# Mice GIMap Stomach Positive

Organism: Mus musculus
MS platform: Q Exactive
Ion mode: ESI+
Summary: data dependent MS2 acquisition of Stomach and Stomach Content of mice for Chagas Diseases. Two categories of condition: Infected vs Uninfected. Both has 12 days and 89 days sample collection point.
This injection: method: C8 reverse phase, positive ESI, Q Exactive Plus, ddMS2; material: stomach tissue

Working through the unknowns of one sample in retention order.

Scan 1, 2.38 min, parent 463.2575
60.0445: 8 (C2H6NO+); 69.0698: 5 (C5H9+); 70.0651: 54 (C4H8N+); 86.0962: 100 (C5H12N+); 120.0805: 8 (C8H10N+); 157.0969: 14 (C7H13N2O2+); 173.1282: 27 (C8H17N2O2+); 185.0917: 8 (C8H13N2O3+); 201.1230: 16 (C9H17N2O3+); 263.1419: 23 (C11H23N2O3S+); 279.1697: 5 (C15H23N2O3+); 298.1754: 8 (C14H24N3O4+); 314.2068: 5 (C15H28N3O4+); 463.2534: 8 (C20H39N4O6S+ (precursor))
What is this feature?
C20H39N4O6S+; most likely C20H38N4O6S as [M+H]+. No structure assigned. A better scan would help confirm this.

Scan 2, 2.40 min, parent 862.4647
70.0651: 100 (C4H8N+); 72.0807: 33 (C4H10N+); 74.0599: 10 (C3H8NO+); 86.0962: 49 (C5H12N+); 120.0805: 10 (C8H10N+); 129.1019: 14 (C6H13N2O+); 141.1019: 21 (C7H13N2O+); 157.0969: 13 (C7H13N2O2+); 157.1331: 14 (C8H17N2O+); 169.0968: 20 (C8H13N2O2+); 185.0919: 10 (C8H13N2O3+); 185.1280: 13 (C9H17N2O2+); 435.2227: 31; 522.2548: 11
Annotation?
Tentative composition C40H64N9O12+.

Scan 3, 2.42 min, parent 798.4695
60.0445: 5 (C2H6NO+); 70.0287: 5 (C3H4NO+); 70.0651: 100 (C4H8N+); 86.0962: 64 (C5H12N+); 87.0551: 7 (C3H7N2O+); 110.0711: 5 (C5H8N3+); 157.0605: 5 (C6H9N2O3+); 157.1332: 15 (C8H17N2O+); 183.1488: 38 (C10H19N2O+); 185.1281: 12 (C9H17N2O2+); 202.0818: 7 (C7H12N3O4+); 211.1437: 20 (C11H19N2O2+); 282.1805: 9 (C14H24N3O3+); 413.2748: 22
Identity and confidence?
Tentative composition C36H64N9O11+.

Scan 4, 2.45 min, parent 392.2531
86.0962: 76 (C5H12N+); 120.0805: 100 (C8H10N+); 199.1801: 6 (C11H23N2O+); 233.1643: 47 (C14H21N2O+); 245.1855: 4 (C12H25N2O3+); 261.1593: 23 (C15H21N2O2+)
Annotation?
Tentatively Phe-Leu-Ile, CCC(C)C(NC(=O)C(CC(C)C)NC(=O)C(N)Cc1ccccc1)C(=O)O or a related isomer (C21H33N3O4, [M+H]+). Class: Polypeptides.

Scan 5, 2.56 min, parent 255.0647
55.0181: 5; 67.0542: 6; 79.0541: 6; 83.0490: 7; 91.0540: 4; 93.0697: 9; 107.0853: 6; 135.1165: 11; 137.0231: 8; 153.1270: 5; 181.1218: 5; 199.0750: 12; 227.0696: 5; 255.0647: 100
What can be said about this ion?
Likely Daidzein, O=c1c(-c2ccc(O)cc2)coc2cc(O)ccc12 (C15H10O4, [M+H]+).

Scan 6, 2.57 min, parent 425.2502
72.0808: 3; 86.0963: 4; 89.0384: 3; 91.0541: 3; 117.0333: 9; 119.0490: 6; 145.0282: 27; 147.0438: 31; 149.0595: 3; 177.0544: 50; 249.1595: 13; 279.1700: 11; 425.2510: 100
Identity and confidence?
Small ions: 91.0541 C7H7+, 89.0384 C7H5+, 86.0963 C5H12N+, 72.0808 C4H10N+.

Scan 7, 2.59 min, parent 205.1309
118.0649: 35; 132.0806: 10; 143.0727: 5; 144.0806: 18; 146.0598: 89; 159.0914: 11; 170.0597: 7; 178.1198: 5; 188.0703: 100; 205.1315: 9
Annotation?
Tentative composition C10H18N2NaO+. A better scan would help confirm this. Much of the strong signal is not assigned to this ion.

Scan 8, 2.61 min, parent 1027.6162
86.0962: 100 (C5H12N+); 157.0967: 9 (C7H13N2O2+); 183.1487: 43 (C10H19N2O+); 185.0916: 6 (C8H13N2O3+); 211.1435: 21 (C11H19N2O2+); 226.1179: 7 (C10H16N3O3+); 242.1491: 7 (C11H20N3O3+); 280.1649: 6 (C14H22N3O3+); 298.1752: 11 (C14H24N3O4+); 376.2219: 8 (C20H30N3O4+); 463.2536: 6; 652.4006: 24; 673.3887: 34; 1027.6154: 12 (C51H83N10O12+ (precursor))
Annotation?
Tentative composition C51H83N10O12+.

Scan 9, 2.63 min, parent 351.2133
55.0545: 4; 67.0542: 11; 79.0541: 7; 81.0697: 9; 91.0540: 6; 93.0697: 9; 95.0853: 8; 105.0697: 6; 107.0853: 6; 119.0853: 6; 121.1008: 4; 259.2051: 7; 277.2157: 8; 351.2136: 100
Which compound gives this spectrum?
Small ions: 121.1008 C9H13+, 119.0853 C9H11+, 107.0853 C8H11+, 105.0697 C8H9+, 95.0853 C7H11+, 93.0697 C7H9+, 91.0540 C7H7+, 81.0697 C6H9+, 79.0541 C6H7+, 67.0542 C5H7+, 55.0545 C4H7+. Commonly read as 91.0540 (benzyl or tropylium), though other structures fit.

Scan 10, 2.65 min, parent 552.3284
60.0809: 18 (C3H10N+); 71.0729: 7; 86.0962: 56 (C5H12N+); 104.1068: 100 (C5H14NO+); 124.9996: 31 (C2H6O4P+); 184.0730: 97 (C5H15NO4P+); 412.2085: 7 (C17H35NO8P+); 452.2399: 7 (C20H39NO8P+); 534.3182: 8 (C26H49NO8P+ (H2O lost)); 552.3289: 15 (C26H51NO9P+ (precursor))
Best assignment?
A weak lead: LPC 18:2;O2, C26H50NO9P, [M+H]+.

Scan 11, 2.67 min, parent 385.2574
55.0545: 63 (C4H7+); 67.0542: 100 (C5H7+); 71.0855: 42 (C5H11+); 72.0807: 43; 79.0541: 43 (C6H7+); 81.0697: 58 (C6H9+); 83.0854: 33 (C6H11+); 93.0697: 45 (C7H9+); 95.0854: 49 (C7H11+); 109.1010: 72 (C8H13+); 229.1430: 47 (C12H21O4+); 275.2001: 38 (C18H27O2+); 293.2106: 72 (C18H29O3+ (C3H8O3 lost)); 385.2581: 60 (C21H37O6+ (precursor))
Identity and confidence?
A weak lead: MG 18:3;O2, C21H36O6, [M+H]+.

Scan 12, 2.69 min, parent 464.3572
67.0543: 36 (C5H7+); 81.0698: 37 (C6H9+); 86.0962: 45; 93.0698: 31 (C7H9+); 95.0855: 27 (C7H11+); 105.0697: 24 (C8H9+); 107.0853: 28 (C8H11+); 109.1010: 28 (C8H13+); 119.0853: 23 (C9H11+); 126.0218: 62; 128.0175: 26; 229.1429: 100 (C12H21O4+); 269.1743: 73; 337.2519: 22
Annotation?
Tentative composition C24H50NO7+. The call may need more than this one scan.

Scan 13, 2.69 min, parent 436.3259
67.0542: 58 (C5H7+); 71.0491: 16 (C4H7O+); 79.0541: 15 (C6H7+); 81.0698: 33 (C6H9+); 93.0697: 22 (C7H9+); 95.0854: 13 (C7H11+); 107.0853: 12 (C8H11+); 109.1010: 50 (C8H13+); 155.1064: 17 (C9H15O2+); 159.1166: 15 (C12H15+); 173.1170: 15 (C9H17O3+); 229.1430: 100 (C12H21O4+); 269.1743: 85; 351.2523: 14 (C21H35O4+ (CH11NO3 lost))
Best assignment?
C22H46NO7+; most likely C22H42O7 as [M+NH4]+. No structure assigned.

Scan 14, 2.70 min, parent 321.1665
55.0545: 15 (C4H7+); 67.0542: 23 (C5H7+); 79.0541: 16 (C6H7+); 81.0698: 27 (C6H9+); 91.0541: 17 (C7H7+); 93.0697: 21 (C7H9+); 95.0490: 19 (C6H7O+); 95.0853: 18 (C7H11+); 105.0698: 16 (C8H9+); 107.0854: 19 (C8H11+); 109.1010: 14 (C8H13+); 119.0854: 13 (C9H11+); 289.1791: 17; 321.1667: 100 (C16H26NaO5+ (precursor))
What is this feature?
C16H26NaO5+; most likely C16H26O5 as [M+Na]+. No structure assigned.
Candidates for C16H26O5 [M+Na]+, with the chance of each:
  CC1CCC2C(C)C(O)OC3OC4(C)CCC1C32COO4 10%
  Artemether, COC1OC2OC3(C)CCC4C(C)CCC(C1C)C24OO3 6%
  not listed 84%

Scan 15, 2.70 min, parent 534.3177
60.0809: 17 (C3H10N+); 70.0651: 4 (C4H8N+); 71.0728: 5; 86.0963: 56 (C5H12N+); 104.1068: 100 (C5H14NO+); 124.9996: 31 (C2H6O4P+); 184.0731: 96 (C5H15NO4P+); 498.2971: 5 (C26H45NO6P+ (2 H2O lost)); 516.3074: 34 (C26H47NO7P+ (H2O lost)); 534.3182: 5 (C26H49NO8P+ (precursor))
What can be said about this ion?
Probably PC 18:2, C26H48NO8P, as [M+H]+.

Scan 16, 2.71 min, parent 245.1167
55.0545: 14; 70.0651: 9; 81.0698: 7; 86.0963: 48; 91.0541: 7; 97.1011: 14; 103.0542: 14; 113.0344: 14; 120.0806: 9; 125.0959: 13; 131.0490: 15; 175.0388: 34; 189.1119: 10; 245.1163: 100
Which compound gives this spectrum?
Small ions: 125.0959 C8H13O+, 120.0806 C8H10N+, 103.0542 C8H7+, 97.1011 C7H13+, 91.0541 C7H7+, 86.0963 C5H12N+, 81.0698 C6H9+, 70.0651 C4H8N+, 55.0545 C4H7+. Commonly read as 120.0806 (phenylalanine immonium), 86.0963 (leucine or isoleucine immonium), 70.0651 (proline immonium), though other structures fit.

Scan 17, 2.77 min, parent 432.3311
55.0545: 20 (C4H7+); 67.0543: 28 (C5H7+); 69.0698: 17 (C5H9+); 79.0541: 20 (C6H7+); 81.0697: 29 (C6H9+); 86.0963: 23 (C5H12N+); 93.0699: 29 (C7H9+); 95.0855: 28 (C7H11+); 107.0854: 23 (C8H11+); 109.1010: 17 (C8H13+); 136.0617: 21; 227.1271: 21 (C12H19O4+); 229.1437: 22 (C12H21O4+); 351.2522: 100 (C21H35O4+ (C2H11NO2 lost))
Annotation?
Tentative composition C23H46NO6+. Another ion of the same compound would help confirm this.

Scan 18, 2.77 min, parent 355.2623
67.0542: 9 (C5H7+); 81.0698: 15 (C6H9+); 93.0697: 11 (C7H9+); 95.0854: 12 (C7H11+); 105.0697: 15 (C8H9+); 107.0854: 14 (C8H11+); 119.0853: 13 (C9H11+); 133.1010: 11 (C10H13+); 145.1010: 13 (C11H13+); 159.1165: 12 (C12H15+); 179.0336: 52; 213.1635: 10 (C16H21+); 299.0908: 10; 355.2628: 100 (C24H35O2+ (precursor))
Annotation?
Ion formula C24H35O2+; adduct and structure open. Class: Steroids and steroid derivatives.
Candidates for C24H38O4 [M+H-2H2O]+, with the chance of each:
  Apocholic acid, CC(CCC(=O)O)C1CCC2=C3CCC4CC(O)CCC4(C)C3CC(O)C21C 33%
  CC(CCC(=O)O)C1CCC2C3C(O)CC4CCC=CC4(C)C3CC(O)C12C 11%
  not listed 56%

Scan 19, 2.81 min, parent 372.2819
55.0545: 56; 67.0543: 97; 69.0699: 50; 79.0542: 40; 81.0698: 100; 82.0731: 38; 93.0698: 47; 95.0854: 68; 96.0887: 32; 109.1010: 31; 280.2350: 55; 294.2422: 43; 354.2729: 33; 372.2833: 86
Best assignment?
Small ions: 109.1010 C8H13+, 95.0854 C7H11+, 93.0698 C7H9+, 81.0698 C6H9+, 79.0542 C6H7+, 69.0699 C5H9+, 67.0543 C5H7+, 55.0545 C4H7+.

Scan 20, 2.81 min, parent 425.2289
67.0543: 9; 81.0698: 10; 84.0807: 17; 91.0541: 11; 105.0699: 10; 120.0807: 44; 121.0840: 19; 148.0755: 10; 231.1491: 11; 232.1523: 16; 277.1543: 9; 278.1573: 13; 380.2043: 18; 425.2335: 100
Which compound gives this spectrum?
Small ions: 120.0807 C8H10N+, 105.0699 C8H9+, 91.0541 C7H7+, 84.0807 C5H10N+, 81.0698 C6H9+, 67.0543 C5H7+. Commonly read as 120.0807 (phenylalanine immonium), 91.0541 (benzyl or tropylium), 84.0807 (lysine or pipecolate immonium), though other structures fit.

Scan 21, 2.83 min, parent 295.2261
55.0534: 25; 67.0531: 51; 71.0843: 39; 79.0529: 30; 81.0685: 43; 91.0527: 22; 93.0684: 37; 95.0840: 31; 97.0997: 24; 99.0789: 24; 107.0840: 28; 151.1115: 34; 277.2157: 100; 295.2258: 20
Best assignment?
Ion formula C18H31O3+; adduct and structure open. A better scan would help confirm this.

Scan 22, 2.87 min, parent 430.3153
55.0545: 16 (C4H7+); 67.0543: 18 (C5H7+); 69.0698: 15 (C5H9+); 72.0807: 19 (C4H10N+); 81.0698: 21 (C6H9+); 86.0961: 18 (C5H12N+); 93.0696: 13 (C7H9+); 95.0854: 16 (C7H11+); 107.0852: 14 (C8H11+); 109.1008: 14 (C8H13+); 118.0861: 16 (C5H12NO2+); 275.1998: 17; 293.2105: 75; 367.2472: 100 (C21H35O5+ (C2H9NO lost))
Which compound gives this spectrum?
Probably CAR 16:1;O2, C23H43NO6, as [M+H]+. A better scan would help confirm this.

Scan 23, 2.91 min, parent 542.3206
60.0809: 5 (C3H10N+); 67.0542: 6 (C5H7+); 71.0729: 4; 81.0697: 6 (C6H9+); 86.0962: 24 (C5H12N+); 95.0853: 4 (C7H11+); 104.1067: 100 (C5H14NO+); 146.9814: 16 (C2H5NaO4P+); 483.2470: 34 (C23H41NaO7P+ (C3H9N lost)); 542.3209: 20 (C26H50NNaO7P+ (precursor))
What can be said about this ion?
C26H50NNaO7P+; most likely C26H50NO7P as [M+Na]+. No structure assigned. Class: Glycerophospholipids.

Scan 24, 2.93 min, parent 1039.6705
86.0960: 56 (C5H12N+); 98.9837: 6 (H4O4P+); 104.1065: 98 (C5H14NO+); 124.9992: 33 (C2H6O4P+); 184.0724: 100 (C5H15NO4P+); 502.3271: 5 (C26H49NO6P+); 520.3373: 59
Best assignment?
Tentative composition C52H101N2O14P2+. Class: Glycerophospholipids.

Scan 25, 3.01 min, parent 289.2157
55.0545: 15 (C4H7+); 67.0543: 18 (C5H7+); 81.0698: 20 (C6H9+); 91.0541: 39 (C7H7+); 105.0698: 53 (C8H9+); 119.0854: 46 (C9H11+); 127.0388: 72; 131.0854: 14 (C10H11+); 133.1010: 34 (C10H13+); 145.1010: 21 (C11H13+); 147.1166: 23 (C11H15+); 159.1165: 14 (C12H15+); 257.1896: 16 (C18H25O+ (CH4O lost)); 289.2161: 100 (C19H29O2+ (precursor))
Identity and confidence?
Ion formula C19H29O2+; adduct and structure open.

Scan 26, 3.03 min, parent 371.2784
55.0545: 44 (C4H7+); 67.0543: 92 (C5H7+); 69.0699: 46 (C5H9+); 71.0855: 39 (C5H11+); 79.0542: 34 (C6H7+); 81.0698: 100 (C6H9+); 83.0855: 29 (C6H11+); 93.0698: 42 (C7H9+); 95.0854: 79 (C7H11+); 107.0854: 35 (C8H11+); 109.1011: 43 (C8H13+); 261.2210: 28 (C18H29O+); 279.2315: 79 (C18H31O2+ (C3H8O3 lost)); 353.2690: 92 (C21H37O4+ (H2O lost))
Annotation?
C21H39O5+; most likely C21H38O5 as [M+H]+. No structure assigned.

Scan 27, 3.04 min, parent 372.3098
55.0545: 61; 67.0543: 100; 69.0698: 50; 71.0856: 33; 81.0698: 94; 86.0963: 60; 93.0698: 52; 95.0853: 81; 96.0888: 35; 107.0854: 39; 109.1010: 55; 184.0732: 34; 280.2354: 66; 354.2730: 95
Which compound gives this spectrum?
Small ions: 109.1010 C8H13+, 107.0854 C8H11+, 95.0853 C7H11+, 93.0698 C7H9+, 86.0963 C5H12N+, 81.0698 C6H9+, 71.0856 C5H11+, 69.0698 C5H9+, 67.0543 C5H7+, 55.0545 C4H7+.

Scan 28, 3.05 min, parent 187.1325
55.0545: 14 (C4H7+); 67.0543: 100 (C5H7+); 81.0698: 20 (C6H9+); 83.0854: 14 (C6H11+); 88.0214: 20; 95.0159: 11; 95.0854: 16 (C7H11+ (C3H8O3 lost)); 109.1010: 99 (C8H13+ (C2H6O3 lost)); 112.9996: 11; 116.9515: 12; 118.9673: 21; 145.1011: 12; 155.1064: 16 (C9H15O2+ (CH4O lost)); 173.1171: 14 (C9H17O3+ (CH2 lost))
Which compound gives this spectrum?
C10H19O3+; most likely C10H18O3 as [M+H]+. No structure assigned.
Candidates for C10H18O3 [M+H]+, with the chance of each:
  Methyl 9-oxononanoate, COC(=O)CCCCCCCC=O 6%
  methyl 2-formyloctanoate, CCCCCCC(C=O)C(=O)OC 4%
  not listed 90%

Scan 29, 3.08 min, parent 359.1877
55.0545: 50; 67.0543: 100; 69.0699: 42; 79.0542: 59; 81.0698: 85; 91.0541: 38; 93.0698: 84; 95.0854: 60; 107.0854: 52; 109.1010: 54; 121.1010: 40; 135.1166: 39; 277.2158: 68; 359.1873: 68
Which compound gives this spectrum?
Candidate ion formulas, none certain: C18H31O5S+ (100% of fragment height); C21H28ClN2O+ (94% of fragment height). Small ions: 135.1166 C10H15+, 121.1010 C9H13+, 109.1010 C8H13+, 107.0854 C8H11+, 95.0854 C7H11+, 93.0698 C7H9+, 91.0541 C7H7+, 81.0698 C6H9+, 79.0542 C6H7+, 69.0699 C5H9+, 67.0543 C5H7+, 55.0545 C4H7+. Commonly read as 91.0541 (benzyl or tropylium), though other structures fit.
